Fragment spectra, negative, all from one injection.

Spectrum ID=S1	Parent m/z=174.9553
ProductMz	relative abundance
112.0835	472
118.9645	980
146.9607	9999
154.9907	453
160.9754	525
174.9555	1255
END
Likely calcium adduct ion: CaC3H3O6-. A better scan would help confirm this. (p = 0.85). Observed at 8.3 min. Collision energy 30.

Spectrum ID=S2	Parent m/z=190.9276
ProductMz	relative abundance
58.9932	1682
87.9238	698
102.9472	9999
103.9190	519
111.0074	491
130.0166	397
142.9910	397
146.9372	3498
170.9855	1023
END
Likely inorganic or metal-containing ion. (p = 0.80). Observed at 8.5 min. Collision energy 30.

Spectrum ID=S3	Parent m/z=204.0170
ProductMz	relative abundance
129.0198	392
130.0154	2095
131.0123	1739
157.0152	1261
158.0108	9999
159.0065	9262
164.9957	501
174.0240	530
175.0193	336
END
Precursor loses CH2O2 to 158.0108, C2H2O3 to 130.0154. Observed at 8.4 min. Collision energy 30.

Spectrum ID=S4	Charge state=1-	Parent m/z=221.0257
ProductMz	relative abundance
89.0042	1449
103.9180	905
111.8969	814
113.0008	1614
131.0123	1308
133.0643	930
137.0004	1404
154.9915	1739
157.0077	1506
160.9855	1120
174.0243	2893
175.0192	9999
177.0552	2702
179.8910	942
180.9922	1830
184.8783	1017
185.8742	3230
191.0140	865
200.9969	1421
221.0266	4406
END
Precursor loses CH2O2 to 175.0192, CH2O2 + H2O to 157.0077. Observed at 8.4 min. Collision energy 30.

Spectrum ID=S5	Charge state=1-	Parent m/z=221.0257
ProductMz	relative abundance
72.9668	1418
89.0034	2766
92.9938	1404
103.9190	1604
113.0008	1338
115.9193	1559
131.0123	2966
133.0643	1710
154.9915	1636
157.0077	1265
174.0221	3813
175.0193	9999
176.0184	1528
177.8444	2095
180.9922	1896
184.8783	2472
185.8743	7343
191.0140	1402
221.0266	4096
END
Precursor loses CH2O to 191.0140, CH2O2 to 175.0193, CH2O2 + H2O to 157.0077. Observed at 8.0 min. Collision energy 30.

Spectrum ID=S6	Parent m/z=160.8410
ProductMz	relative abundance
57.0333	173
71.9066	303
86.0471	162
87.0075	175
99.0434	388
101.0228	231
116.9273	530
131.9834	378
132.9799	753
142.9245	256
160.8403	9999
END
Likely inorganic or metal-containing ion. A better scan would help confirm this. (p = 0.78). Observed at 8.0 min. Collision energy 30.

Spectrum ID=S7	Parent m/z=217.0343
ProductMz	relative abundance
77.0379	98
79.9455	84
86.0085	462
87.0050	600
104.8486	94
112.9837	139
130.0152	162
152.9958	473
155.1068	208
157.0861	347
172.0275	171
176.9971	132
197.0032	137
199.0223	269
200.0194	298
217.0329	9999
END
Precursor loses H2O to 199.0223. Observed at 8.4 min. Collision energy 30.

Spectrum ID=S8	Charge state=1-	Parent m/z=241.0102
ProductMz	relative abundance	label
137.0004	3608	C5HF4-
143.9658	1451
154.9915	2213
156.8138	1362
157.0076	9999	C5H2F5-
180.9899	1914
197.1186	2314
200.9969	2082
212.9164	1516
220.9830	5078
END
Best ion formula, uncertain: C6H4F7O2-. (p = 0.73). Observed at 8.4 min. Collision energy 30.

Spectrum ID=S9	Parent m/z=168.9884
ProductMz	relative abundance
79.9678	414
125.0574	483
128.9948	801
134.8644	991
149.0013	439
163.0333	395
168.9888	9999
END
Likely inorganic or metal-containing ion. A better scan would help confirm this. (p = 0.78). Observed at 8.5 min. Collision energy 30.

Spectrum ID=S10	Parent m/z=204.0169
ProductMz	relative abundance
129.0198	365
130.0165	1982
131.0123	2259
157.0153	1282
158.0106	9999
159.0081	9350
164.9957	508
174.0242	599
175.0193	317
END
Precursor loses CH2O2 to 158.0106, C2H2O3 to 130.0165. Observed at 8.2 min. Collision energy 30.

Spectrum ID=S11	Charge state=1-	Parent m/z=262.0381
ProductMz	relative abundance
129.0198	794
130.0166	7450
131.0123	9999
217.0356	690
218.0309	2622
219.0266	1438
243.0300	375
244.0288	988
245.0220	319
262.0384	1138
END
Likely metal adduct ion. (p = 0.60). Observed at 8.0 min. Collision energy 30.

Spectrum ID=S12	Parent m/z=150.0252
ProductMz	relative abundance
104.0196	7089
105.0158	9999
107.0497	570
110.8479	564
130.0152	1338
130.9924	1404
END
Precursor loses CH2O2 to 104.0196. Observed at 8.3 min. Collision energy 30.

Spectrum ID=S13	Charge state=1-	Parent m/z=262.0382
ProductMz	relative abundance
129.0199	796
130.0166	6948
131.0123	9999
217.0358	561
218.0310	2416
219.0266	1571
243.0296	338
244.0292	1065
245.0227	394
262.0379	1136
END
Likely metal adduct ion. (p = 0.60). Observed at 8.1 min. Collision energy 30.

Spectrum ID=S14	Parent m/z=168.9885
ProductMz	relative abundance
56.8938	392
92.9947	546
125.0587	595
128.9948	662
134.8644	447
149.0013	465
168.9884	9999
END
Likely inorganic or metal-containing ion. A better scan would help confirm this. (p = 0.78). Observed at 8.3 min. Collision energy 30.

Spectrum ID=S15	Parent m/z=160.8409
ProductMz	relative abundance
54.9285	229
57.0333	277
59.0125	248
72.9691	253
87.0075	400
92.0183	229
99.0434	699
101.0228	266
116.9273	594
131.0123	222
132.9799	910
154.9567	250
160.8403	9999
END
Likely inorganic or metal-containing ion. A better scan would help confirm this. (p = 0.78). Observed at 8.4 min. Collision energy 30.

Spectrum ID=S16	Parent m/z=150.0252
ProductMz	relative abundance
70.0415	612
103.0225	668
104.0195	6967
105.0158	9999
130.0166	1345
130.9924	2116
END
Precursor loses HF to 130.0166, CH2O2 to 104.0195. Observed at 8.4 min. Collision energy 30.

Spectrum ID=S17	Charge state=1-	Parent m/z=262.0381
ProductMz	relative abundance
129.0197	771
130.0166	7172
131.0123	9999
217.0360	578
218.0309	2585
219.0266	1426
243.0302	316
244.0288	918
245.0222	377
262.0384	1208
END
Likely metal adduct ion. (p = 0.60). Observed at 8.3 min. Collision energy 30.

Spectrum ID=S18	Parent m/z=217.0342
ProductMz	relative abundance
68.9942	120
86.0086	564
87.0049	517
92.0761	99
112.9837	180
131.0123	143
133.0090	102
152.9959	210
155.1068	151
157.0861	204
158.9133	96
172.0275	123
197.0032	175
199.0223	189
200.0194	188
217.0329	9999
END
Precursor loses H2O to 199.0223. Observed at 8.1 min. Collision energy 30.

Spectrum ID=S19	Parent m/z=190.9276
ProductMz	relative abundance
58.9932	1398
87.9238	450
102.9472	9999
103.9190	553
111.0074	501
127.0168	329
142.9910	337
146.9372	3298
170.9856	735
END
Likely inorganic or metal-containing ion. (p = 0.80). Observed at 8.1 min. Collision energy 30.

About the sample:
Sample origin: Homo sapiens
Instrument: Agilent 6545 QTOF
This injection: strain: MDA-MB-231; genotype: control (empty vector); material: breast cancer cells; extract: 80% methanol; chromatography: Reversed phase; Agilent InfityLab Poroshell 120 SB-C18 (100 x 2.1mm, 2.7um)
Dataset: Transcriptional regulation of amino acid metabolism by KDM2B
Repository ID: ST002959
